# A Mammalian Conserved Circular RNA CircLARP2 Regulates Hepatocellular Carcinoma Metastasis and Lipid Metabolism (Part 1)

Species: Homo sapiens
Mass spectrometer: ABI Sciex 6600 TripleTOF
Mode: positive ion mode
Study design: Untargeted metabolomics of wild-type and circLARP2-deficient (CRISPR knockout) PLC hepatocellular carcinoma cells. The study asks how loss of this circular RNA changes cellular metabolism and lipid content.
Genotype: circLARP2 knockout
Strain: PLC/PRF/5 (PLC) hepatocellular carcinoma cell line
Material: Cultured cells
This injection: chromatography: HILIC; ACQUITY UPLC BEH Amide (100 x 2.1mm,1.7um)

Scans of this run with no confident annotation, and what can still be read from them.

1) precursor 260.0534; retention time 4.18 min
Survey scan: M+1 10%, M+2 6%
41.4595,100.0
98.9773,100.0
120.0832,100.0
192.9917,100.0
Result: The ion is C8H15KNO6+. Another ion of the same compound would help confirm this. Some main peaks are unassigned, so the spectrum may be mixed.

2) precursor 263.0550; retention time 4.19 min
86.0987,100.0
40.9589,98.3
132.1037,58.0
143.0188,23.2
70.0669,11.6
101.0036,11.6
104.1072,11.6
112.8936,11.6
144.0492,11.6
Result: Precursor loses C6H10O5 to 101.0036.

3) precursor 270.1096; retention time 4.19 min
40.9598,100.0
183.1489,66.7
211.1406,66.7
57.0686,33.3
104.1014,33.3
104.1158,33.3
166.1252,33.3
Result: The ion is C11H21KNO4+. Another ion of the same compound would help confirm this. Some main peaks are unassigned, so the spectrum may be mixed.

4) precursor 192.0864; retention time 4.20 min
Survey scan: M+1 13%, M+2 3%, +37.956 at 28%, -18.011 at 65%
74.0616,100.0 [C3H8NO+]
56.0530,64.1
102.0542,16.1 [C4H8NO2+ (loss of C3H6O3)]
45.0313,9.7
57.0336,9.7 [C3H5O+]
60.0818,9.7 [C3H10N+]
84.0418,9.7
120.0647,9.7 [C4H10NO3+ (loss of C3H4O2)]
58.0633,6.4
58.0740,6.4
44.0494,3.2
100.0708,3.2
104.1014,3.2
120.0724,3.2
121.0800,3.2
174.0657,3.2
Result: Tentative composition C7H14NO5+. The call may need more than this one scan.
Structure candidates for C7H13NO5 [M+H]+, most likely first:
N-lactoylthreonine, CC(O)C(=O)NC(C(=O)O)C(C)O: 11%
other: 89%

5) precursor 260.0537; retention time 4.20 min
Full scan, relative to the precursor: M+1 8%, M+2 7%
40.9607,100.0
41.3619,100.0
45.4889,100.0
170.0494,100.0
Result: The ion is C8H15KNO6+. Another ion of the same compound would help confirm this. Some main peaks are unassigned, so the spectrum may be mixed.

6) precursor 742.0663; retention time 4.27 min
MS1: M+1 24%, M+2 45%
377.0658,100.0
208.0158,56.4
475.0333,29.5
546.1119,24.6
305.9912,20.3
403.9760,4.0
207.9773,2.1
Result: Ranked ion formulas (unconfirmed): C28H25NO21P+ 0.26.

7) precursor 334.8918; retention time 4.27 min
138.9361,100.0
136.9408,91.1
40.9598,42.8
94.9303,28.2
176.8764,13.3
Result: Reads as inorganic or metal-containing ion.

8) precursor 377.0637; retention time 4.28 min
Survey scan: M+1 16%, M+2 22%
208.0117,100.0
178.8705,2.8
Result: Ranked ion formulas (unconfirmed): C13H17N2O9S+ 0.19; C16H13N2O9+ 0.11.
